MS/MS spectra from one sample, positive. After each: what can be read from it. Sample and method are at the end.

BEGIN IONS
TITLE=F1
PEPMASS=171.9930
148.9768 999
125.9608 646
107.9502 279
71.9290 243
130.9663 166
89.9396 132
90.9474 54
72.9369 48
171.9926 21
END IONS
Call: Reads as inorganic or metal-containing ion. Eluted at 0.9 min.

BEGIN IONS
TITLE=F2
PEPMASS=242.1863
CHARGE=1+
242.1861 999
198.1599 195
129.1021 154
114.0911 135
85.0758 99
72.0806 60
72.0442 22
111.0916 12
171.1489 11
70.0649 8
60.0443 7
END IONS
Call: Ranked ion formulas (unconfirmed): C12H24N3O2+, score 0.87. If C12H24N3O2+: fragments: 198.1599 C10H20N3O+, 171.1489 C9H19N2O+, 129.1021 C6H13N2O+, 114.0911 C6H12NO+, 111.0916 C6H11N2+, 85.0758 C4H9N2+, 72.0806 C4H10N+, 72.0442 C3H6NO+. Eluted at 1.1 min.

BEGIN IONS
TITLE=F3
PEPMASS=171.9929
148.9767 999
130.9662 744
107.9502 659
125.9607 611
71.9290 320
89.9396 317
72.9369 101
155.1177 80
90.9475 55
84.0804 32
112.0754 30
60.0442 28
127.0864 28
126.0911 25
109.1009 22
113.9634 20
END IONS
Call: Reads as inorganic or metal-containing ion. Eluted at 1.2 min.

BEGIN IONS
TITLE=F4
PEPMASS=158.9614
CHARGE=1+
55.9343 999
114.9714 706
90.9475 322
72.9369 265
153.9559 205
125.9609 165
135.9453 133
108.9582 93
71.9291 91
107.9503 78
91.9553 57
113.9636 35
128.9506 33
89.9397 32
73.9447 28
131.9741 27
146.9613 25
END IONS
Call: Reads as inorganic or metal-containing ion. Eluted at 1.0 min.

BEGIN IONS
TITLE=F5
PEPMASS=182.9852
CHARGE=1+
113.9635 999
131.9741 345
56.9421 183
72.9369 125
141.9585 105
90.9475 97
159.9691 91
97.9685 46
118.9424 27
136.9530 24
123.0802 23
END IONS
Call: Reads as inorganic or metal-containing ion. Eluted at 0.9 min.

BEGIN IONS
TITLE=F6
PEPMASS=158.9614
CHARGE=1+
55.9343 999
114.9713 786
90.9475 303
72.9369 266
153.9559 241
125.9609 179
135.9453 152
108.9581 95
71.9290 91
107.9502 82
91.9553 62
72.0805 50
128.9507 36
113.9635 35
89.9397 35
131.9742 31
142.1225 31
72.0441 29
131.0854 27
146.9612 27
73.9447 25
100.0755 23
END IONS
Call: Reads as inorganic or metal-containing ion. Eluted at 1.1 min.

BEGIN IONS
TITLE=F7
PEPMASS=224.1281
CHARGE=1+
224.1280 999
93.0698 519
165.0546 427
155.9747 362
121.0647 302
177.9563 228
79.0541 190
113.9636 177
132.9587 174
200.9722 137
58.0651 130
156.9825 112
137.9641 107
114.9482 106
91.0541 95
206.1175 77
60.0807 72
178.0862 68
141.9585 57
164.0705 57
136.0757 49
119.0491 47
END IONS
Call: Tentative composition C12H18NO3+. Eluted at 1.1 min.
Peak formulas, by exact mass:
- m/z 58.0651 C3H8N+ (C9H10O3 lost)
- m/z 60.0807 C3H10N+ (C9H8O3 lost)
- m/z 79.0541 C6H7+ (C6H11NO3 lost)
- m/z 91.0541 C7H7+ (C5H11NO3 lost)
- m/z 93.0698 C7H9+ (C5H9NO3 lost)
- m/z 119.0491 C8H7O+ (C4H11NO2 lost)
- m/z 121.0647 C8H9O+ (C4H9NO2 lost)
- m/z 136.0757 C8H10NO+ (C4H8O2 lost)
- m/z 164.0705 C9H10NO2+ (C3H8O lost)
- m/z 165.0546 C9H9O3+ (C3H9N lost)
- m/z 178.0862 C10H12NO2+ (C2H6O lost)
- m/z 206.1175 C12H16NO2+ (H2O lost)
- m/z 224.1280 C12H18NO3+ (precursor)

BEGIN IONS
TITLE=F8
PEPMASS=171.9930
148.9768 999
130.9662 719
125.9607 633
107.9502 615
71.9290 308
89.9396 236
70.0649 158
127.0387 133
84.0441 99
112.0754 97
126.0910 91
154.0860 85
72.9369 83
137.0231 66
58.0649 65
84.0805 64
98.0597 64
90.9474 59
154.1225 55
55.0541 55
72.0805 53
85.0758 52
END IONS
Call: Reads as inorganic or metal-containing ion. Eluted at 1.0 min.

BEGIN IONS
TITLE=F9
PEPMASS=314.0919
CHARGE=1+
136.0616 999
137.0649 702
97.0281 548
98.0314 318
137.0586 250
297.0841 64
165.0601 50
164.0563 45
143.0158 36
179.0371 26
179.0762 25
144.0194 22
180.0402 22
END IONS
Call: Likely 5'-Deoxy-5'-(methylsulfinyl)adenosine, C[S+]([O-])CC1OC(n2cnc3c(N)ncnc32)C(O)C1O or a close isomer (C11H15N5O4S, [M+H]+). Class: 5'-deoxyribonucleosides. Eluted at 1.0 min.
Peak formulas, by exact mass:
- m/z 97.0281 C5H5O2+
- m/z 136.0616 C5H6N5+ (C6H10O4S lost)
- m/z 137.0586 C8H9O2+ (C3H7N5O2S lost)
- m/z 164.0563 C6H6N5O+ (C5H10O3S lost)
Chance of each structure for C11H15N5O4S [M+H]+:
- 5'-Deoxy-5'-(methylsulfinyl)adenosine, C[S+]([O-])CC1OC(n2cnc3c(N)ncnc32)C(O)C1O, p=36%
- something else, p=64%

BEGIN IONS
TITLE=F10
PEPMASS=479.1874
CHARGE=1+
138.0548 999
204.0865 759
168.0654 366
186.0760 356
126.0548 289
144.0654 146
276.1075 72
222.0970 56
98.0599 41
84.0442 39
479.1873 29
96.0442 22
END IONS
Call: Likely (NAG)(NAM)-None, CC(=O)NC1C(OC2C(CO)OC(O)C(NC(C)=O)C2OC(C)C(=O)O)OC(CO)C(O)C1O or a close isomer (C19H32N2O13, [M+H-H2O]+). Class: Organooxygen compounds. Eluted at 1.1 min.
Peak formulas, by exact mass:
- m/z 98.0599 C5H8NO+
- m/z 126.0548 C6H8NO2+
- m/z 138.0548 C7H8NO2+
- m/z 144.0654 C6H10NO3+
- m/z 168.0654 C8H10NO3+
- m/z 186.0760 C8H12NO4+
- m/z 204.0865 C8H14NO5+
- m/z 222.0970 C8H16NO6+
- m/z 276.1075 C11H18NO7+
- m/z 479.1873 C19H31N2O12+ (precursor)
Chance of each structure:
- (NAG)(NAM)-None, CC(=O)NC1C(OC2C(CO)OC(O)C(NC(C)=O)C2OC(C)C(=O)O)OC(CO)C(O)C1O as [M+H-H2O]+, p=48%
- (NAG)(anNAM)-None, CC(=O)NC1C(OC2C3COC(O3)C(NC(C)=O)C2OC(C)C(=O)O)OC(CO)C(O)C1O as [M+H]+, p=7%
- beta-MurNAc-(1->4)-GlcpNAc, CC(=O)NC1C(O)OC(CO)C(OC2OC(CO)C(O)C(OC(C)C(=O)O)C2NC(C)=O)C1O as [M+H-H2O]+, p=7%
- CC(=O)NC1C(OC(=O)C(C)OC2C(O)C(CO)OC(O)C2NC(C)=O)OC(CO)C(O)C1O as [M+H-H2O]+, p=3%
- something else, p=35%

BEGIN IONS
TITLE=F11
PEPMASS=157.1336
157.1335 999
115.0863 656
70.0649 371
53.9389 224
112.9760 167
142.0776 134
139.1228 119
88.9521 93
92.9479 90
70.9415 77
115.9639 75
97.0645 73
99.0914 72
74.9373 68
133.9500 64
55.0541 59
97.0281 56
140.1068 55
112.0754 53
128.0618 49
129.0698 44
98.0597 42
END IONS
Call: Ion C8H17N2O+, likely [M+H]+ of C8H16N2O; structure open. Eluted at 1.1 min.
Peak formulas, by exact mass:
- m/z 55.0541 C4H7+ (C4H10N2O lost)
- m/z 70.0649 C4H8N+ (C4H9NO lost)
- m/z 97.0645 C6H9O+ (C2H8N2 lost)
- m/z 98.0597 C5H8NO+ (C3H9N lost)
- m/z 99.0914 C5H11N2+ (C3H6O lost)
- m/z 112.0754 C6H10NO+ (C2H7N lost)
- m/z 115.0863 C5H11N2O+ (C3H6 lost)
- m/z 139.1228 C8H15N2+ (H2O lost)
- m/z 140.1068 C8H14NO+ (NH3 lost)
- m/z 157.1335 C8H17N2O+ (precursor)

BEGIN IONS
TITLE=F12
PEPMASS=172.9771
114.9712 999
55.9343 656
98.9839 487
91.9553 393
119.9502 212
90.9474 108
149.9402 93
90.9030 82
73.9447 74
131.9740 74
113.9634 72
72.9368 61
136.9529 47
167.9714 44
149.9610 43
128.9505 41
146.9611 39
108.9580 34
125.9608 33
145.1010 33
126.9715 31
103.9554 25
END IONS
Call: Reads as inorganic or metal-containing ion. Eluted at 0.9 min.

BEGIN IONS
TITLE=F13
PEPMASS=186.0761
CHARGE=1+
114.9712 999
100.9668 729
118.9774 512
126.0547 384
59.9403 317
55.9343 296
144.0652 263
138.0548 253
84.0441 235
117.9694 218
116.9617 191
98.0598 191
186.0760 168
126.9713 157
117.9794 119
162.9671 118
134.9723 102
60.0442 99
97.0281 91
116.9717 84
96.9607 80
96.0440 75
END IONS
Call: The ion is C8H12NO4+. Much of the strong signal is not assigned to this ion. Eluted at 0.9 min.

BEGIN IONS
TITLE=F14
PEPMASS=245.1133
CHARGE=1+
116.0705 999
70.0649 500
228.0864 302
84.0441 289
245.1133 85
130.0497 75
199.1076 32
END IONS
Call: Tentatively gamma-Glutamylproline, NC(CCC(=O)N1CCCC1C(=O)O)C(=O)O (C10H16N2O5, [M+H]+). Class: Carboxylic acids and derivatives. Eluted at 1.0 min.
Peak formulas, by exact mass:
- m/z 70.0649 C4H8N+ (C6H9NO5 lost)
- m/z 84.0441 C4H6NO+ (C6H11NO4 lost)
- m/z 116.0705 C5H10NO2+ (C5H7NO3 lost)
- m/z 130.0497 C5H8NO3+ (C5H9NO2 lost)
- m/z 228.0864 C10H14NO5+ (NH3 lost)
- m/z 245.1133 C10H17N2O5+ (precursor)
Chance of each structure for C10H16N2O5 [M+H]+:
- gamma-Glutamylproline, NC(CCC(=O)N1CCCC1C(=O)O)C(=O)O, p=62%
- Glu-Pro, NC(CCC(=O)O)C(=O)N1CCCC1C(=O)O, p=4%
- something else, p=34%

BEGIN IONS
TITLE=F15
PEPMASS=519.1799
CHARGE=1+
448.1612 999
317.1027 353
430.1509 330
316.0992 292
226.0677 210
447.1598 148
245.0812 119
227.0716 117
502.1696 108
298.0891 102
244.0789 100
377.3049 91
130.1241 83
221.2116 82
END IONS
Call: The ion is C19H32N2NaO13+. Eluted at 1.1 min.

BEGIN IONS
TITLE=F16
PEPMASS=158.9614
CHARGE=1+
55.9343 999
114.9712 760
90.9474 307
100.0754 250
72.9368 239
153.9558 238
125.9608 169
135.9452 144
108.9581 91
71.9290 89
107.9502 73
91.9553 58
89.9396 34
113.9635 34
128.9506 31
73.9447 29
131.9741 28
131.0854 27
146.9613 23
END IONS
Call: Reads as inorganic or metal-containing ion. Eluted at 1.2 min.

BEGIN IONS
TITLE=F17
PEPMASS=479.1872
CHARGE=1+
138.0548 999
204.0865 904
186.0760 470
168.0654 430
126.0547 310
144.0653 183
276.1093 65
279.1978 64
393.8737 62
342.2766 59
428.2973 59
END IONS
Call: Likely (NAG)(NAM)-None, CC(=O)NC1C(OC2C(CO)OC(O)C(NC(C)=O)C2OC(C)C(=O)O)OC(CO)C(O)C1O or a close isomer (C19H32N2O13, [M+H-H2O]+). Class: Organooxygen compounds. Eluted at 0.9 min.
Peak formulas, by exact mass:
- m/z 126.0547 C6H8NO2+
- m/z 138.0548 C7H8NO2+
- m/z 144.0653 C6H10NO3+
- m/z 168.0654 C8H10NO3+
- m/z 186.0760 C8H12NO4+
- m/z 204.0865 C8H14NO5+
Chance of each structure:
- (NAG)(NAM)-None, CC(=O)NC1C(OC2C(CO)OC(O)C(NC(C)=O)C2OC(C)C(=O)O)OC(CO)C(O)C1O as [M+H-H2O]+, p=48%
- (NAG)(anNAM)-None, CC(=O)NC1C(OC2C3COC(O3)C(NC(C)=O)C2OC(C)C(=O)O)OC(CO)C(O)C1O as [M+H]+, p=7%
- beta-MurNAc-(1->4)-GlcpNAc, CC(=O)NC1C(O)OC(CO)C(OC2OC(CO)C(O)C(OC(C)C(=O)O)C2NC(C)=O)C1O as [M+H-H2O]+, p=7%
- CC(=O)NC1C(OC(=O)C(C)OC2C(O)C(CO)OC(O)C2NC(C)=O)OC(CO)C(O)C1O as [M+H-H2O]+, p=3%
- something else, p=35%

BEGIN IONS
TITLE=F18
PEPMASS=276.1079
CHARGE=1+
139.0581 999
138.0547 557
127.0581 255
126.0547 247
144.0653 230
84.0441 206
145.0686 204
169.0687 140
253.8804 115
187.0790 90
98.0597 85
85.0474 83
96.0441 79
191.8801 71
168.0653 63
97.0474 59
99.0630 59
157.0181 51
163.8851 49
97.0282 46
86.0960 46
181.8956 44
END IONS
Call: The ion is C11H18NO7+. Much of the strong signal is not assigned to this ion. Eluted at 1.1 min.

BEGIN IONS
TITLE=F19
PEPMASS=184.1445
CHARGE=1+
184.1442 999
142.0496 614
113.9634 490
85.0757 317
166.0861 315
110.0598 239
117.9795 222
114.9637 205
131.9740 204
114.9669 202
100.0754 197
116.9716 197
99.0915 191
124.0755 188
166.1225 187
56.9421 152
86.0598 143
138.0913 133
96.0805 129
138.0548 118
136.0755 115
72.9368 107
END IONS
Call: Tentative composition C9H18N3O+. The call may need more than this one scan. Eluted at 1.0 min.

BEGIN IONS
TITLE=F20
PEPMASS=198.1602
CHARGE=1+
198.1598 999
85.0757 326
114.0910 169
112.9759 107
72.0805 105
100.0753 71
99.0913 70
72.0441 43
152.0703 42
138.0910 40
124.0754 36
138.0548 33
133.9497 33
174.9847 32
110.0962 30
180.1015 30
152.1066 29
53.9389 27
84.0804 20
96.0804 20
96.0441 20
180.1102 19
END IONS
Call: Ion C10H20N3O+, likely [M+H]+ of C10H19N3O; structure open. Eluted at 1.0 min.
Peak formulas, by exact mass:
- m/z 72.0441 C3H6NO+ (C7H14N2 lost)
- m/z 72.0805 C4H10N+ (C6H10N2O lost)
- m/z 84.0804 C5H10N+ (C5H10N2O lost)
- m/z 85.0757 C4H9N2+ (C6H11NO lost)
- m/z 96.0441 C5H6NO+ (C5H14N2 lost)
- m/z 96.0804 C6H10N+ (C4H10N2O lost)
- m/z 99.0913 C5H11N2+ (C5H9NO lost)
- m/z 100.0753 C5H10NO+ (C5H10N2 lost)
- m/z 110.0962 C7H12N+ (C3H8N2O lost)
- m/z 114.0910 C6H12NO+ (C4H8N2 lost)
- m/z 124.0754 C7H10NO+ (C3H10N2 lost)
- m/z 138.0910 C8H12NO+ (C2H8N2 lost)
- m/z 152.1066 C9H14NO+ (CH6N2 lost)
- m/z 198.1598 C10H20N3O+ (precursor)

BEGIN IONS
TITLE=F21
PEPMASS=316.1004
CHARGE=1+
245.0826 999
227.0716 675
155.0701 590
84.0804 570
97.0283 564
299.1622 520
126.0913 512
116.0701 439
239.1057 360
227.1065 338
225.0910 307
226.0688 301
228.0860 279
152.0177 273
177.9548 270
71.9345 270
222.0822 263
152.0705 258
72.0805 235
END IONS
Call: The ion is C11H19NNaO8+. Class: Organooxygen compounds. A better scan would help confirm this. Eluted at 1.1 min.
Peak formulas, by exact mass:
- m/z 72.0805 C4H10N+
- m/z 84.0804 C5H10N+
- m/z 97.0283 C5H5O2+
- m/z 116.0701 C5H10NO2+
- m/z 126.0913 C7H12NO+ (C4H7NaO7 lost)
- m/z 152.0177 C3H6NO6+ (C8H13NaO2 lost)
- m/z 152.0705 C8H10NO2+ (C3H9NaO6 lost)
- m/z 155.0701 C8H11O3+ (C3H8NNaO5 lost)
- m/z 226.0688 C8H13NNaO5+ (C3H6O3 lost)
- m/z 228.0860 C10H14NO5+ (CH5NaO3 lost)

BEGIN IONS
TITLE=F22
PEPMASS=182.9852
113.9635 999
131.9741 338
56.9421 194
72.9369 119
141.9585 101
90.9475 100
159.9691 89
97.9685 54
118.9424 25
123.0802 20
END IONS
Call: Reads as inorganic or metal-containing ion. Eluted at 1.2 min.

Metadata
Acquired on: Orbitrap Fusion Lumos
Preparation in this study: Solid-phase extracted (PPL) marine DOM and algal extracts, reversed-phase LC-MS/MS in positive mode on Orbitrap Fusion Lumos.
This injection: material: algal extract; method: positive mode, MS2, Orbitrap Fusion Lumos
Title: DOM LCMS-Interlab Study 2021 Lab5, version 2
